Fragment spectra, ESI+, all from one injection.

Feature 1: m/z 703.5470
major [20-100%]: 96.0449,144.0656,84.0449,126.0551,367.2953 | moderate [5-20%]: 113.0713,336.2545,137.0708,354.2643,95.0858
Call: Fragments with one fitting formula: 144.0656 C6H10NO3+, 126.0551 C6H8NO2+, 113.0713 C5H9N2O+, 96.0449 C5H6NO+, 95.0858 C7H11+, 84.0449 C4H6NO+. Possible markers: 84.0449 (glutamate or glutamine fragment). Formula: undetermined. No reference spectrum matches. RT 773 s.

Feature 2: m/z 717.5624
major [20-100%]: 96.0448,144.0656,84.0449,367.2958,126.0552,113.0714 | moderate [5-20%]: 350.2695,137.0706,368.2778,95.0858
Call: Tentative formulas, best first: C39H77N2O9+ (score 0.66, explains 87%). Under C39H77N2O9+: peaks explained: 367.2958 C21H39N2O3+, 350.2695 C21H36NO3+, 144.0656 C6H10NO3+, 137.0706 C7H9N2O+, 126.0552 C6H8NO2+, 113.0714 C5H9N2O+, 96.0448 C5H6NO+, 95.0858 C7H11+, 84.0449 C4H6NO+. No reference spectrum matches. RT 786 s.

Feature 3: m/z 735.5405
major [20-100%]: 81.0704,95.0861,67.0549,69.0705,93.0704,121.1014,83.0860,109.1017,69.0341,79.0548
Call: Fragments with one fitting formula: 121.1014 C9H13+, 109.1017 C8H13+, 95.0861 C7H11+, 93.0704 C7H9+, 83.0860 C6H11+, 81.0704 C6H9+, 79.0548 C6H7+, 69.0705 C5H9+, 69.0341 C4H5O+. Formula: undetermined. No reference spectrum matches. RT 766 s.

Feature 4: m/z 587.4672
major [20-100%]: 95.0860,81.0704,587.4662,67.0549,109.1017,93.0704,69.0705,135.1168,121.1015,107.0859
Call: Ion formula probably C37H63O5+. RT 841 s.
Assigned peaks: 67.0549 C5H7+; 69.0705 C5H9+; 81.0704 C6H9+; 93.0704 C7H9+; 95.0860 C7H11+; 107.0859 C8H11+; 109.1017 C8H13+; 121.1015 C9H13+; 135.1168 C10H15+; 587.4662 C37H63O5+ precursor

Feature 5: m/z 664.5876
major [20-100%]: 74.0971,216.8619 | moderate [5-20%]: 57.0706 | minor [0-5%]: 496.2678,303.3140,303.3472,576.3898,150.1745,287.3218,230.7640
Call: Ion formula probably C41H78NO5+. RT 767 s.
Assigned peaks: 57.0706 C4H9+; 74.0971 C4H12N+

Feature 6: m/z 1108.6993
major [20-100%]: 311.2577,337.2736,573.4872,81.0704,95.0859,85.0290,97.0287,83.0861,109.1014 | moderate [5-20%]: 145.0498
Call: Fragments with one fitting formula: 145.0498 C6H9O4+, 109.1014 C8H13+, 97.0287 C5H5O2+, 95.0859 C7H11+, 85.0290 C4H5O2+, 83.0861 C6H11+, 81.0704 C6H9+. Formula: undetermined. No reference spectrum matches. RT 833 s.

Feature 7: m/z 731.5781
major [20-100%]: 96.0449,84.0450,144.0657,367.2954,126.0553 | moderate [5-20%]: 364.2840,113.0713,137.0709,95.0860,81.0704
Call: Fragments with one fitting formula: 144.0657 C6H10NO3+, 137.0709 C7H9N2O+, 126.0553 C6H8NO2+, 113.0713 C5H9N2O+, 96.0449 C5H6NO+, 95.0860 C7H11+, 84.0450 C4H6NO+, 81.0704 C6H9+. Possible markers: 84.0450 (glutamate or glutamine fragment). Formula: undetermined. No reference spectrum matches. RT 819 s.

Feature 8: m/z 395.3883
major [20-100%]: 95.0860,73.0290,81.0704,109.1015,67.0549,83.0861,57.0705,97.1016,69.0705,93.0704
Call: A weak lead: FA 26:1, C26H50O2, [M+H]+. RT 817 s.
Assigned peaks: 57.0705 C4H9+; 67.0549 C5H7+; 69.0705 C5H9+; 73.0290 C3H5O2+; 81.0704 C6H9+; 83.0861 C6H11+; 93.0704 C7H9+; 95.0860 C7H11+; 97.1016 C7H13+; 109.1015 C8H13+

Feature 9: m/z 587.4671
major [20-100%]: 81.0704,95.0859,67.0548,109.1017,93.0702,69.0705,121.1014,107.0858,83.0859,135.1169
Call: Ion formula probably C37H63O5+. RT 791 s.
Assigned peaks: 67.0548 C5H7+; 69.0705 C5H9+; 81.0704 C6H9+; 83.0859 C6H11+; 93.0702 C7H9+; 95.0859 C7H11+; 107.0858 C8H11+; 109.1017 C8H13+; 121.1014 C9H13+; 135.1169 C10H15+

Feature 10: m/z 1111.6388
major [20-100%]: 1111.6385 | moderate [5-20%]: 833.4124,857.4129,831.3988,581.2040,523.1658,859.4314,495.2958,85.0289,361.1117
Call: Fragments with one fitting formula: 85.0289 C4H5O2+. Formula: undetermined. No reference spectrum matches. RT 795 s.

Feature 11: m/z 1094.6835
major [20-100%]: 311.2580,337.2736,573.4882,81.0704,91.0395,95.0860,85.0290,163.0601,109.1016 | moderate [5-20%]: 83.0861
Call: Fragments with one fitting formula: 109.1016 C8H13+, 95.0860 C7H11+, 91.0395 C3H7O3+, 85.0290 C4H5O2+, 83.0861 C6H11+, 81.0704 C6H9+. Formula: undetermined. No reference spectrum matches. RT 815 s.

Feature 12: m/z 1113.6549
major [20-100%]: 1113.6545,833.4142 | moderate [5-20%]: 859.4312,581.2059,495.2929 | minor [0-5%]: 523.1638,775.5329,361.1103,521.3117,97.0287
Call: Fragments with one fitting formula: 97.0287 C5H5O2+. Formula: undetermined. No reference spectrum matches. RT 828 s.

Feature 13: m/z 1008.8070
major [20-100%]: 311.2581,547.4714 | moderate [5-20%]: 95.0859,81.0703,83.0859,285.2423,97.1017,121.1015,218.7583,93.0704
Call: Fragments with one fitting formula: 121.1015 C9H13+, 97.1017 C7H13+, 95.0859 C7H11+, 93.0704 C7H9+, 83.0859 C6H11+, 81.0703 C6H9+. Formula: undetermined. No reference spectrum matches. RT 756 s.

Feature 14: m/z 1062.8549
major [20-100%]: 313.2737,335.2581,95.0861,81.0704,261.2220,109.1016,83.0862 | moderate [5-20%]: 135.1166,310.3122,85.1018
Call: Fragments with one fitting formula: 109.1016 C8H13+, 95.0861 C7H11+, 85.1018 C6H13+, 83.0862 C6H11+, 81.0704 C6H9+. Formula: undetermined. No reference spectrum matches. RT 788 s.

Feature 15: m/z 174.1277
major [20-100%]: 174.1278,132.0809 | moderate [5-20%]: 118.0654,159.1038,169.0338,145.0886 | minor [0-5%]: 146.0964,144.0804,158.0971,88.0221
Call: Likely 2,2,4-Trimethyl-1,2-dihydroquinoline, CC1=CC(C)(C)Nc2ccccc21 (C12H15N, [M+H]+). Class: Quinolines and derivatives. RT 830 s.
Assigned peaks: 118.0654 C8H8N+ loss of C4H8; 132.0809 C9H10N+ loss of C3H6; 144.0804 C10H10N+ loss of C2H6; 145.0886 C10H11N+•; 146.0964 C10H12N+ loss of C2H4; 158.0971 C11H12N+ loss of CH4; 159.1038 C11H13N+•; 174.1278 C12H16N+ precursor
Candidates for C12H15N [M+H]+, with the chance of each: 0.85 2,2,4-Trimethyl-1,2-dihydroquinoline, CC1=CC(C)(C)Nc2ccccc21; 0.15 something else

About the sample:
Sample origin: Nostoc punctiforme PCC 73102
Instrument: Q Exactive HF
Sample: setting: shaking flask culture; extract: 80% methanol; material: cell pellet
Data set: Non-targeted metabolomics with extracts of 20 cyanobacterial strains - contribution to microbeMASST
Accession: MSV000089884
